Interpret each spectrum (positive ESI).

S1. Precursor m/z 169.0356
69.0097 = 127 / 70.0409 = 114 / 84.0452 = 104 / 84.9607 = 161 / 96.0189 = 658 [C3H2N3O+] / 98.0341 = 190 [C3H4N3O+] / 100.9928 = 55 / 110.9757 = 129 / 124.0138 = 201 [C4H2N3O2+] / 124.0847 = 71 / 126.0298 = 446 [C4H4N3O2+] / 128.9864 = 104 / 139.9997 = 90 / 141.0403 = 1000 [C4H5N4O2+] / 142.0436 = 54 / 151.0273 = 66 / 152.0084 = 670 / 169.0360 = 562 [precursor]
Call: [M+H]+ of C5H4N4O3, probably Uric acid, O=c1[nH]c(=O)c2[nH]c(O)nc2[nH]1. Estimated probability 0.84. Eluted at 0.3 min.
Possible structures for C5H4N4O3 [M+H]+ (probability): Uric acid, O=c1[nH]c(=O)c2[nH]c(O)nc2[nH]1 (84%); 2,4-dihydro-1H-pyrazolo[4,3-d]pyrimidine-3,5,7-trione, O=c1[nH]c(=O)c2[nH][nH]c(=O)c2[nH]1 (4%); none of these (12%)

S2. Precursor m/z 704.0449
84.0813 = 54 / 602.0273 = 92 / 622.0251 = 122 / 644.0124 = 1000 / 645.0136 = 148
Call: Fragments with one fitting formula: 84.0813 C5H10N+. No confident formula. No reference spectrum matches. Eluted at 1.3 min.

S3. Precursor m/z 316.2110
84.0816 = 80 [C5H10N+] / 84.9593 = 77 / 101.0220 = 54 / 102.0915 = 1000 [C5H12NO+] / 123.1162 = 223 [C9H15+] / 128.1080 = 111 / 316.2133 = 65 [precursor]
Call: Ion C16H30NO5+, likely [M+H]+ of C16H29NO5; structure open. Likely class: Fatty Acyls. Estimated probability 0.89. Eluted at 3.0 min.
Possible structures for C16H29NO5 [M+H]+ (probability): COC(=O)CCC(=O)OCCN1C(C)(C)CC(O)CC1(C)C (11%); CC1(C)CC(OC(=O)CCCC(=O)O)CC(C)(C)N1CCO (in silico) (3%); COC(=O)CCC(=O)OC1CC(C)(C)N(CCO)C(C)(C)C1 (in silico) (3%); none of these (83%)

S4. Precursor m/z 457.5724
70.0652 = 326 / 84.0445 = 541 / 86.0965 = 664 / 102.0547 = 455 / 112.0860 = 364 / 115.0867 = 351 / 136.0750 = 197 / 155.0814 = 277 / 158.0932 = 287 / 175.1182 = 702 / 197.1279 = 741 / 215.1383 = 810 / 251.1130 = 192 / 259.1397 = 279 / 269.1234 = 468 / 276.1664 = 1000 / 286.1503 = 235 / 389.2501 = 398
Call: Fragments with one fitting formula: 155.0814 C7H11N2O2+, 115.0867 C5H11N2O+, 102.0547 C4H8NO2+, 86.0965 C5H12N+, 84.0445 C4H6NO+, 70.0652 C4H8N+. No confident formula. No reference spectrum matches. Eluted at 3.2 min.

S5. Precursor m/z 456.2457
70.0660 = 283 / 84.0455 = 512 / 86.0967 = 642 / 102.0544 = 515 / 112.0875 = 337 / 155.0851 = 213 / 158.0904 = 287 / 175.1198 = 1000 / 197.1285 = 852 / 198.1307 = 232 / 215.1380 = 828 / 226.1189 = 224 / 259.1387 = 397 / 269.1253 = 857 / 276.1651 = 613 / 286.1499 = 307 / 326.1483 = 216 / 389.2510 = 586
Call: Fragments with one fitting formula: 155.0851 C12H11+, 102.0544 C4H8NO2+, 86.0967 C5H12N+. No confident formula. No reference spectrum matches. Eluted at 3.2 min.

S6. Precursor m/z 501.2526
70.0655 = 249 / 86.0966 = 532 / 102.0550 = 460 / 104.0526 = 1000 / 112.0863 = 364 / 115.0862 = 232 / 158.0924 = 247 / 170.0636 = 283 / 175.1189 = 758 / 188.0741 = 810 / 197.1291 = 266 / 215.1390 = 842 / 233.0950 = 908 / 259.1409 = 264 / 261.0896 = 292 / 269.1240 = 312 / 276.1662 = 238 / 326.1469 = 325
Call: Fragments with one fitting formula: 158.0924 C6H12N3O2+, 115.0862 C5H11N2O+, 112.0863 C5H10N3+, 102.0550 C4H8NO2+, 86.0966 C5H12N+, 70.0655 C4H8N+. Tentative formulas, best first: C26H37N4O4S+ (96% of fragment height). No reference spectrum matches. Eluted at 3.4 min.

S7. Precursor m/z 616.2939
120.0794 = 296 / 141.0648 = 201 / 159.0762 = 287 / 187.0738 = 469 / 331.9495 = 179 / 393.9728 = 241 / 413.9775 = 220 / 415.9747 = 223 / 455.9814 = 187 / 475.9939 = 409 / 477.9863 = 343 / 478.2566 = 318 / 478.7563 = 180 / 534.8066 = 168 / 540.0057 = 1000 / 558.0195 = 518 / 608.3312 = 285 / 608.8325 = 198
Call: Fragments with one fitting formula: 159.0762 C6H11N2O3+. No confident formula. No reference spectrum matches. Eluted at 3.6 min.

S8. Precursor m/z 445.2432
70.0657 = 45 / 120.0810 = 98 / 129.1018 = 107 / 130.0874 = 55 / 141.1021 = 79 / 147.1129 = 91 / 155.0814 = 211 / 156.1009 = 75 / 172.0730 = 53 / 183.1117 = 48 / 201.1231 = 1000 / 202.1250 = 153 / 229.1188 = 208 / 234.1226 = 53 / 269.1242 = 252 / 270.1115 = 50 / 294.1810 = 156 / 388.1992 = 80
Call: Fragments with one fitting formula: 155.0814 C7H11N2O2+, 147.1129 C6H15N2O2+, 141.1021 C7H13N2O+, 120.0810 C8H10N+. No confident formula. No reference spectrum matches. Eluted at 3.7 min.

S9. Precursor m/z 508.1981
70.0639 = 12 / 109.0465 = 11 / 123.0592 = 14 / 125.0603 = 12 / 141.0200 = 33 / 153.0548 = 19 / 163.0916 = 20 / 192.1181 = 118 [C12H15FN+] / 193.1236 = 16 / 315.1382 = 14 / 332.1656 = 1000 [C19H23FNO3+] / 333.1688 = 229 / 334.1707 = 27 / 374.1751 = 16 / 508.1976 = 100 [precursor]
Call: Ion C25H31FNO9+, likely [M+H]+ of C25H30FNO9; structure open. Likely class: Organooxygen compounds. Estimated probability 0.89. Eluted at 3.8 min.
Possible structures for C25H30FNO9 [M+H]+ (probability): COc1cc(OCC2CNCCC2c2ccc(F)cc2)ccc1OC1OC(C(=O)O)C(O)C(O)C1O (15%); COc1cc(OC2OC(C(=O)O)C(O)C(O)C2O)ccc1OCC1CNCCC1c1ccc(F)cc1 (in silico) (5%); COc1ccc(OCC2CNCCC2c2ccc(F)cc2)cc1OC1OC(C(=O)O)C(O)C(O)C1O (in silico) (3%); none of these (77%)

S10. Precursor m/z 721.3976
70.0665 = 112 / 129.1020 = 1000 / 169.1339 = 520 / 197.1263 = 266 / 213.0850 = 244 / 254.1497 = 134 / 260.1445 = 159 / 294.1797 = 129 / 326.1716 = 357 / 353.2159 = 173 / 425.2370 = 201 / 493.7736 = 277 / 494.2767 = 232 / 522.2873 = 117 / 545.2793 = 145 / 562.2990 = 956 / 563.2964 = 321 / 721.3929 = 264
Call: Fragments with one fitting formula: 169.1339 C9H17N2O+, 129.1020 C6H13N2O+. No confident formula. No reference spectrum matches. Eluted at 4.0 min.

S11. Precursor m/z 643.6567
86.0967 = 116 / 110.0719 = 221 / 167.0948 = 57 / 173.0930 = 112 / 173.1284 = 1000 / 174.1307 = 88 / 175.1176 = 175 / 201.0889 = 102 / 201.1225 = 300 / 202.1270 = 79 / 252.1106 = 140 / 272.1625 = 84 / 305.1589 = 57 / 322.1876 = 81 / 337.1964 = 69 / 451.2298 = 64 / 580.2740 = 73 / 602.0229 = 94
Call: Fragments with one fitting formula: 173.1284 C8H17N2O2+, 86.0967 C5H12N+. No confident formula. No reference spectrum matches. Eluted at 4.1 min.

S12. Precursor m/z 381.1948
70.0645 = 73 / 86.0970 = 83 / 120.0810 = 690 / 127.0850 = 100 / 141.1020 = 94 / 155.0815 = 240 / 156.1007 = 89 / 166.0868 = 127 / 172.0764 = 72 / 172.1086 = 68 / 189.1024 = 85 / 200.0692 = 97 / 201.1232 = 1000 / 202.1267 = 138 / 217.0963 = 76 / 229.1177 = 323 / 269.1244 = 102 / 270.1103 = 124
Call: Fragments with one fitting formula: 166.0868 C9H12NO2+, 155.0815 C7H11N2O2+, 141.1020 C7H13N2O+, 120.0810 C8H10N+, 86.0970 C5H12N+, 70.0645 C4H8N+. No confident formula. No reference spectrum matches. Eluted at 4.1 min.

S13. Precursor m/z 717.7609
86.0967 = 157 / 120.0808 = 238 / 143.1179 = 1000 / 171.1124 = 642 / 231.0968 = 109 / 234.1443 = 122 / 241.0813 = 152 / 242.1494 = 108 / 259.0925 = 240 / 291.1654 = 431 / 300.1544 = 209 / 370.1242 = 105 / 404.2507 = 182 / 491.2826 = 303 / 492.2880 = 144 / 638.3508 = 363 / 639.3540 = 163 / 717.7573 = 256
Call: Fragments with one fitting formula: 143.1179 C7H15N2O+, 120.0808 C8H10N+, 86.0967 C5H12N+. No confident formula. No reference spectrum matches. Eluted at 4.2 min.

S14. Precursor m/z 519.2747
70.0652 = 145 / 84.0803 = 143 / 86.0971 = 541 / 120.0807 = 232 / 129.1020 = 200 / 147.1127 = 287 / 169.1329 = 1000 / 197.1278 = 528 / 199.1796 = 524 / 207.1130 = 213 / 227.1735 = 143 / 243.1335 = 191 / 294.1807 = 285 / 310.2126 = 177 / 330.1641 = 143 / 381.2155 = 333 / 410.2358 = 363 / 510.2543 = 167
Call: Fragments with one fitting formula: 147.1127 C6H15N2O2+, 129.1020 C6H13N2O+, 120.0807 C8H10N+, 84.0803 C5H10N+, 70.0652 C4H8N+. No confident formula. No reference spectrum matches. Eluted at 4.4 min.

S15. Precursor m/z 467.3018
117.0703 = 13 / 120.0801 = 25 / 155.1178 = 1000 [C8H15N2O+] / 156.1206 = 93 / 183.1127 = 281 [C9H15N2O2+] / 184.1159 = 31 / 203.0703 = 12 / 250.1589 = 126 [C18H20N+] / 251.1624 = 27 / 268.1699 = 241 [C18H22NO+] / 269.1724 = 47 / 285.1963 = 205 [C18H25N2O+] / 286.1993 = 46
Call: Tentatively CC(C)C(C(=O)NC(Cc1ccccc1)CC(O)C(N)Cc1ccccc1)N1CCCNC1=O (C27H38N4O3, [M+H]+). Likely class: Carboxylic acids and derivatives. Estimated probability 0.56. Eluted at 4.5 min.
Possible structures for C27H38N4O3 [M+H]+ (probability): CC(C)C(C(=O)NC(Cc1ccccc1)CC(O)C(N)Cc1ccccc1)N1CCCNC1=O (56%); none of these (44%)

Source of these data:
Organism or sample type: Homo sapiens
MS platform: maXis
Study design: Human plasma from a cohort with HIV, AIDS and depression, plus healthy participants, was profiled to test a low-biomass untargeted metabolomics protocol. Groups are defined by health status, and extraction blanks are included.
Run details: extract: ethanol-water (9:1); method: C18 reverse phase, positive ESI, Bruker maXis Impact HD; material: blood plasma; clinical group: AIDS
Study: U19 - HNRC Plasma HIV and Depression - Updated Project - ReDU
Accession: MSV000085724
